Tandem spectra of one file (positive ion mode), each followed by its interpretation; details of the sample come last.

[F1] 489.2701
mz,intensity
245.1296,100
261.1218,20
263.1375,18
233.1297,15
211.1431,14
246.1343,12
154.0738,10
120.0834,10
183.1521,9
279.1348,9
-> Ion C25H37N4O6+, likely [M+H]+ of C25H36N4O6; structure open. A better scan would help confirm this. Confidence 0.75. Retention 152 s.
Structure candidates for C25H36N4O6 [M+H]+, most likely first: CC(C)CC(N)C(=O)N1CCCC1C(=O)NC(Cc1ccc(O)cc1)C(=O)N1CCCC1C(=O)O, p=24% | CCC(C)C(N)C(=O)N1CCCC1C(=O)NC(Cc1ccc(O)cc1)C(=O)N1CCCC1C(=O)O (in silico), p=4% | not listed, p=72%
Peak assignments: 211.1431: C11H19N2O2+

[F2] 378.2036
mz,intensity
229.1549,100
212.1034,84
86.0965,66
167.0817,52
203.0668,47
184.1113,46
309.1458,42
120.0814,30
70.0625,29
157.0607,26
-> Likely magnesium adduct ion: MgC18H30N2O5+. Confidence 0.60. Retention 156 s.

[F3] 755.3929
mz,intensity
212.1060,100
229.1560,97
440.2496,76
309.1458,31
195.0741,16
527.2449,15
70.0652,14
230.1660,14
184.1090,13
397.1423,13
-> Ion C33H55N8O12+, likely [M+H]+ of C33H54N8O12; structure open. A better scan would help confirm this. Confidence 0.83. Retention 158 s.
Peak assignments: 70.0652: C4H8N+ | 184.1090: C8H14N3O2+ | 212.1060: C14H14NO+ | 230.1660: C14H20N3+

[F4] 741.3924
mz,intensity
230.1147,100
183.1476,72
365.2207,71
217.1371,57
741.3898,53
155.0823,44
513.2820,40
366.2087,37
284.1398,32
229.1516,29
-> Ion C36H53N8O9+, likely [M+H]+ of C36H52N8O9; structure open. Confidence 0.75. Retention 158 s.
Structure candidates for C36H52N8O9 [M+H]+, most likely first: CCC(C)C(NC(=O)C1CCCN1C(=O)CNC(=O)C1CCCN1C(=O)C(N)Cc1ccccc1)C(=O)N1CCCC1C(=O)NC(CC(N)=O)C(=O)O, p=38% | not listed, p=62%
Peak assignments: 155.0823: C7H11N2O2+ | 284.1398: C16H18N3O2+ | 741.3898: C36H53N8O9+ (precursor)

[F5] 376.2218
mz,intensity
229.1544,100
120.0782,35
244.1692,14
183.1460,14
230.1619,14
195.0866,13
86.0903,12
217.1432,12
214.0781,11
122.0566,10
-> Best ion formula, uncertain: C20H30N3O4+. Confidence 0.58. Retention 159 s.
Structure candidates for C20H29N3O4 [M+H]+, most likely first: Phe-Pro-Ile, CCC(C)C(NC(=O)C1CCCN1C(=O)C(N)Cc1ccccc1)C(=O)O, p=31% | CC(C)C(NC(=O)C1CCN(C(=O)C(N)Cc2ccccc2)CC1)C(=O)O, p=16% | not listed, p=53%
Peak assignments: 217.1432: C11H21O4+ | 229.1544: C11H21N2O3+ | 244.1692: C16H22NO+

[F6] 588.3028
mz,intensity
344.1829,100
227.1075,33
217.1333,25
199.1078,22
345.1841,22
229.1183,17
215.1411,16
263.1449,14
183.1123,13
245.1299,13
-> Best ion formula, uncertain: C29H42N5O8+. Confidence 0.58. Retention 163 s.
Structure candidates for C29H41N5O8 [M+H]+, most likely first: CC(C)C(NC(=O)C(CCC(=O)O)NC(=O)C1CCCN1C(=O)C1CCCN1C(=O)C(N)Cc1ccccc1)C(=O)O (in silico), p=12% | not listed, p=88%
Peak assignments: 183.1123: C9H15N2O2+ | 199.1078: C9H15N2O3+ | 217.1333: C13H17N2O+ | 227.1075: C15H15O2+ | 229.1183: C10H17N2O4+ | 263.1449: C19H19O+

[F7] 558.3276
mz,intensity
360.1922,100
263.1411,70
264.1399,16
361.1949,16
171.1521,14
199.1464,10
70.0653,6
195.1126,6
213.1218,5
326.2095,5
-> Likely CC(C)C(N)C(=O)NC(C(=O)N1CCCC1C(=O)N1CCCC1C(=O)NC(Cc1ccccc1)C(=O)O)C(C)C or a close isomer (C29H43N5O6, [M+H]+). Confidence 0.76. Retention 168 s.
Structure candidates for C29H43N5O6 [M+H]+, most likely first: CC(C)C(N)C(=O)NC(C(=O)N1CCCC1C(=O)N1CCCC1C(=O)NC(Cc1ccccc1)C(=O)O)C(C)C, p=76% | not listed, p=24%
Peak assignments: 70.0653: C4H8N+ | 195.1126: C10H15N2O2+ | 264.1399: C18H18NO+ | 360.1922: C19H26N3O4+

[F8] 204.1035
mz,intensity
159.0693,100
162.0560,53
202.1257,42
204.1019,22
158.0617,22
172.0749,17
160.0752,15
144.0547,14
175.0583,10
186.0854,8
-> Best ion formula, uncertain: C12H14NO2+. A better scan would help confirm this. Confidence 0.73. Retention 169 s.
Structure candidates for C12H13NO2 [M+H]+, most likely first: 1-hydroxy-2-propylquinolin-4-one, CCCc1cc(=O)c2ccccc2n1O, p=32% | not listed, p=68%
Peak assignments: 158.0617: C10H8NO+ (C2H6O lost) | 162.0560: C9H8NO2+ (C3H6 lost) | 172.0749: C11H10NO+ (CH4O lost) | 204.1019: C12H14NO2+ (precursor)

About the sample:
Organism or sample type: Pseudomonas aeruginosa
Acquired on: microTOF LC
Extract: ethyl acetate/methanol
Genotype: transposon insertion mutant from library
Strain: PA14
Data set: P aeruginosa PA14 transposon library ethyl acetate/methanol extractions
Tags: proteomics
